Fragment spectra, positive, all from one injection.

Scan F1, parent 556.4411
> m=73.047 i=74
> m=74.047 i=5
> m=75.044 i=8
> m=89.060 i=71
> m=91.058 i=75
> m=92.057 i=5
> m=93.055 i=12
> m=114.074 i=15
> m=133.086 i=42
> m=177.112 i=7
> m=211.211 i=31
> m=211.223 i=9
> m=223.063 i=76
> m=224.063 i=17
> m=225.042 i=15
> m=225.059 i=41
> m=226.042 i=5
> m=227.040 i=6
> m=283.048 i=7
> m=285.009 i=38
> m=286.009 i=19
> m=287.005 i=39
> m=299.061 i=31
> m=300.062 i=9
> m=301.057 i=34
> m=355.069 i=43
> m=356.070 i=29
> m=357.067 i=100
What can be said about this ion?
By mass alone: 133.086 C6H13O3+, 93.055 C3H9O3+, 89.060 C4H9O2+, 75.044 C3H7O2+. Possible markers: 133.086 (polyethylene glycol unit), 89.060 (polyethylene glycol unit). The spectrum may be mixed. Retention time: 3.4 min. Energy setting: 30.

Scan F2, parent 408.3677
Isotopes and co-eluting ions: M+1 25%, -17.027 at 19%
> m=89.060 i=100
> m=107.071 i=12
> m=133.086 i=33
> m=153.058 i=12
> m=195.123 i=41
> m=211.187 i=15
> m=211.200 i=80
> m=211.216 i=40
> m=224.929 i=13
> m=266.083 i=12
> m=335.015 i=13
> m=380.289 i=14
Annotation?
Ion C22H50NO5+, likely [M+NH4]+ of C22H46O5; structure open. Retention time: 3.4 min. Energy setting: 30.

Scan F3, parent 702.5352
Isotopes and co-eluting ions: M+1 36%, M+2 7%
> m=87.044 i=9 (C4H7O2+)
> m=89.060 i=100 (C4H9O2+)
> m=131.071 i=5 (C6H11O3+)
> m=133.086 i=54 (C6H13O3+)
> m=177.112 i=12 (C8H17O4+)
> m=311.788 i=4
Best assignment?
Best ion formula, uncertain: C35H76NO12+. Estimated probability 0.58. Retention time: 3.4 min. Energy setting: 30.
Ranked candidates for C35H72O12 [M+NH4]+: CCCCCCCCCCCCCOCCOCCOCCOCCOCCOCCOCCOCCOCCOCCOCCO (0.23) | something else (0.77)

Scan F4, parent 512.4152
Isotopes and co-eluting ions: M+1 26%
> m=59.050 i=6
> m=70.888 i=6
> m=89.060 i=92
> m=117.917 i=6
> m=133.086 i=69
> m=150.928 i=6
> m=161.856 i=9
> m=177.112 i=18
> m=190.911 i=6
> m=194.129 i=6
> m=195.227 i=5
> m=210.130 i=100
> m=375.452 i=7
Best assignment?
By mass alone: 133.086 C6H13O3+, 89.060 C4H9O2+. Possible markers: 133.086 (polyethylene glycol unit), 89.060 (polyethylene glycol unit). Retention time: 3.4 min. Energy setting: 30.

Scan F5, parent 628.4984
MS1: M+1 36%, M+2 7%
> m=55.055 i=7
> m=89.060 i=100 (C4H9O2+)
> m=115.871 i=7
> m=117.879 i=7
> m=122.978 i=7
> m=124.889 i=6
> m=133.086 i=65 (C6H13O3+)
> m=177.112 i=9 (C8H17O4+)
> m=195.227 i=8
> m=198.192 i=8
> m=561.986 i=9
> m=616.889 i=7
Best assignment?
Best ion formula, uncertain: C32H70NO10+. This scan alone may not settle the call. Estimated probability 0.73. Retention time: 3.4 min. Energy setting: 30.
Ranked candidates for C32H66O10 [M+NH4]+: CCCCCCCCCCCCCCOCCOCCOCCOCCOCCOCCOCCOCCOCCO (0.24) | something else (0.76)

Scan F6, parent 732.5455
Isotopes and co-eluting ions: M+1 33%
> m=52.987 i=7
> m=89.060 i=100 (C4H9O2+)
> m=110.864 i=8
> m=114.842 i=9
> m=130.953 i=9
> m=133.086 i=52 (C6H13O3+)
> m=175.034 i=8
> m=202.856 i=9
> m=243.955 i=8
> m=273.008 i=9
> m=313.257 i=8
> m=503.832 i=8
> m=636.007 i=9
> m=673.887 i=9
> m=700.384 i=13
> m=721.751 i=9
What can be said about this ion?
Ion C36H78NO13+, likely [M+NH4]+ of C36H74O13; structure open. Estimated probability 0.75. Retention time: 3.4 min. Energy setting: 30.
Ranked candidates for C36H74O13 [M+NH4]+: CCCCCCCCCCCCOCCOCCOCCOCCOCCOCCOCCOCCOCCOCCOCCOCCO (0.38) | CCCCCCCOCCOCCOCCOCCOCCOCCOCCOCCOCCOCCOCCOCCOCCCCC (0.05) | CCCCCCOCCOCCOCCOCCOCCOCCOCCOCCOCCOCCOCCOCCOCCCCCC (0.04) | CCCCCCCCOCCOCCOCCOCCOCCOCCOCCOCCOCCOCCOCCOCCOCCCC (0.04) | something else (0.49)

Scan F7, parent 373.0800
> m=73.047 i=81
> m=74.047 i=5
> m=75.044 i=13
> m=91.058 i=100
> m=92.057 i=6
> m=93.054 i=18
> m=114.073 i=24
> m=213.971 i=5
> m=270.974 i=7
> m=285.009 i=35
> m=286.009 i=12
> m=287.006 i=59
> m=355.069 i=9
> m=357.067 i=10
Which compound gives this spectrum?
Reads as siloxane background ion. Estimated probability 0.95. The spectrum may be mixed. Retention time: 3.4 min. Energy setting: 30.

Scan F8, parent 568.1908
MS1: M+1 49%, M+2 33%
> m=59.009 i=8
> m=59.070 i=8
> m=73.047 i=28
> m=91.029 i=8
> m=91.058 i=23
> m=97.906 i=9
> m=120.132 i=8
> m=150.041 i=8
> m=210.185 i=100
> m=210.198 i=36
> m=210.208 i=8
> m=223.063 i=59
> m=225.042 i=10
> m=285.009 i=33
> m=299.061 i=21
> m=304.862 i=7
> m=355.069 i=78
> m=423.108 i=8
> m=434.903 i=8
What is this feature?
Reads as siloxane background ion. Estimated probability 0.95. Retention time: 3.4 min. Energy setting: 30.

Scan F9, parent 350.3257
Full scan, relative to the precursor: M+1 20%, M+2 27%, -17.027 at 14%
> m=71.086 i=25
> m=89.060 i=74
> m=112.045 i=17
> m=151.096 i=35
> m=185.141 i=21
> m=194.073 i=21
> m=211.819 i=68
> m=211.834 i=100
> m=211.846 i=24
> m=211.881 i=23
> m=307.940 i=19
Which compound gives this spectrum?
Best ion formula, uncertain: C19H44NO4+. Some main peaks are unassigned, so the spectrum may be mixed. Retention time: 3.4 min. Energy setting: 30.

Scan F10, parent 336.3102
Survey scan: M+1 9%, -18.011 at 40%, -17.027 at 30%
> m=54.954 i=30
> m=57.070 i=33 (C4H9+)
> m=89.060 i=100
> m=128.963 i=28
> m=133.086 i=43
> m=141.010 i=32
> m=151.096 i=74 (C6H15O4+ (loss of C12H27N))
> m=168.915 i=31
> m=246.211 i=32
Best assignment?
Tentatively Triethylene Glycol Monododecyl Ether, CCCCCCCCCCCCOCCOCCOCCO or a related isomer (C18H38O4, [M+NH4]+). Estimated probability 0.51. Retention time: 3.4 min. Energy setting: 30.
Ranked candidates for C18H38O4 [M+NH4]+: Triethylene Glycol Monododecyl Ether, CCCCCCCCCCCCOCCOCCOCCO (0.51) | something else (0.49)

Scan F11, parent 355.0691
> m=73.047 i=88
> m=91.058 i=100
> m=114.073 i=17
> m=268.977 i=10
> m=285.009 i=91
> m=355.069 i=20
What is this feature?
Reads as siloxane background ion. Estimated probability 0.95. Retention time: 3.4 min. Energy setting: 30.

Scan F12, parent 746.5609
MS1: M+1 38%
> m=54.924 i=5
> m=87.044 i=15 (C4H7O2+)
> m=87.997 i=4
> m=89.060 i=100 (C4H9O2+)
> m=118.953 i=5
> m=133.086 i=60 (C6H13O3+)
> m=168.891 i=4
> m=177.112 i=6 (C8H17O4+)
> m=177.981 i=4
> m=430.385 i=5
> m=443.479 i=5
> m=603.757 i=5
Annotation?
Tentatively CCCCCCCCCCCCCOCCOCCOCCOCCOCCOCCOCCOCCOCCOCCOCCOCCO or a related isomer (C37H76O13, [M+NH4]+). Class: Organooxygen compounds. Estimated probability 0.52. Retention time: 3.4 min. Energy setting: 30.
Ranked candidates for C37H76O13 [M+NH4]+: CCCCCCCCCCCCCOCCOCCOCCOCCOCCOCCOCCOCCOCCOCCOCCOCCO (0.40) | CC(C)CCCCCCCCCCOCCOCCOCCOCCOCCOCCOCCOCCOCCOCCOCCOCCO (0.04) | something else (0.56)

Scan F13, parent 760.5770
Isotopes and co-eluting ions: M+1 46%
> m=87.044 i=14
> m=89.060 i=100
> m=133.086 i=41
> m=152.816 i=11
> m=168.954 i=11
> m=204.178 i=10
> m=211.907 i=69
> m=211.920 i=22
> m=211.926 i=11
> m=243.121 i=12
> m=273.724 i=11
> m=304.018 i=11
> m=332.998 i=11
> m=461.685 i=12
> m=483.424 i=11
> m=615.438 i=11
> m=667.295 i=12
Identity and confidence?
Best ion formula, uncertain: C38H82NO13+. Retention time: 3.4 min. Energy setting: 30.

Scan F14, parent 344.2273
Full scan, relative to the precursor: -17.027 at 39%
> m=52.988 i=24
> m=69.934 i=27
> m=89.060 i=74 (C4H9O2+)
> m=96.101 i=24
> m=133.086 i=86 (C6H13O3+)
> m=202.959 i=25
> m=213.160 i=63
> m=213.173 i=100
> m=250.240 i=27
What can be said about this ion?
Best ion formula, uncertain: C14H34NO8+. Estimated probability 0.73. Retention time: 3.4 min. Energy setting: 30.

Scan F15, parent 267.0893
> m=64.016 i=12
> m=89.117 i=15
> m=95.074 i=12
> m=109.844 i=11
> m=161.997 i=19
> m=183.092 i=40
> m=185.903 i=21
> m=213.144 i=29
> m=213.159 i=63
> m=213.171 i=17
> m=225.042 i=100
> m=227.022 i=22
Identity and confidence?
Reads as siloxane background ion. This scan alone may not settle the call. Estimated probability 0.93. The spectrum may be mixed. Retention time: 3.4 min. Energy setting: 30.

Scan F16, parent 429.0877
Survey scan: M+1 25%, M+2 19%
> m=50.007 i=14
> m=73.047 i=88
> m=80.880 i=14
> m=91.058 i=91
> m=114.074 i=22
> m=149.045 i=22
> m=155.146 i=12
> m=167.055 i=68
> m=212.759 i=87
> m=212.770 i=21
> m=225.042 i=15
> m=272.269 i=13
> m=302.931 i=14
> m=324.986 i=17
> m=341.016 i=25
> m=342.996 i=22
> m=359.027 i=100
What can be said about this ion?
Reads as siloxane background ion. Estimated probability 0.95. Retention time: 3.4 min. Energy setting: 30.

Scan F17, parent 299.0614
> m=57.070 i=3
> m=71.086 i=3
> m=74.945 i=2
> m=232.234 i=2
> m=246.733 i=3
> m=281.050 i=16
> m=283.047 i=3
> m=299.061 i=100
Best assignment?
Mass differences fit H2O to 281.050. By mass alone: 71.086 C5H11+, 57.070 C4H9+. The spectrum may be mixed. Retention time: 3.4 min. Energy setting: 30.

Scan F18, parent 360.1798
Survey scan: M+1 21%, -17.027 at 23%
> m=58.030 i=18
> m=59.053 i=21
> m=87.938 i=16
> m=91.055 i=41 (C7H7+)
> m=105.034 i=19 (C7H5O+)
> m=163.075 i=100 (C10H11O2+ (loss of C10H15NO3))
> m=268.299 i=46
Best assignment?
Best ion formula, uncertain: C20H26NO5+. This scan alone may not settle the call. Estimated probability 0.88. Retention time: 3.4 min. Energy setting: 30.

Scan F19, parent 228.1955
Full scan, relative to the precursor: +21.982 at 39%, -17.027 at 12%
> m=61.994 i=16
> m=67.055 i=16 (C5H7+ (loss of C8H19NO2))
> m=81.070 i=37 (C6H9+ (loss of C7H17NO2))
> m=83.086 i=43 (C6H11+ (loss of C7H15NO2))
> m=84.960 i=28
> m=95.086 i=60 (C7H11+ (loss of C6H15NO2))
> m=97.101 i=30 (C7H13+ (loss of C6H13NO2))
> m=109.101 i=44 (C8H13+ (loss of C5H13NO2))
> m=145.954 i=17
> m=146.038 i=100
> m=156.203 i=16
> m=175.148 i=69 (C13H19+ (loss of 2 H2O + NH3))
> m=193.159 i=30 (C13H21O+ (loss of H2O + NH3))
What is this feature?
The ion is C13H26NO2+. Estimated probability 1.00. Retention time: 3.4 min. Energy setting: 30.

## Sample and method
Mass spectrometer: Thermo Q Exactive HF-X Orbitrap
Method: reversed phase C30, polarity switching
Run type: pooled QC
Sample metadata: chromatography: Reversed phase; Thermo Accucore C30 (150 x 2.1 mm, 2.6 µm); material: Blood (plasma); sample source: Plasma VLDL Fraction
Data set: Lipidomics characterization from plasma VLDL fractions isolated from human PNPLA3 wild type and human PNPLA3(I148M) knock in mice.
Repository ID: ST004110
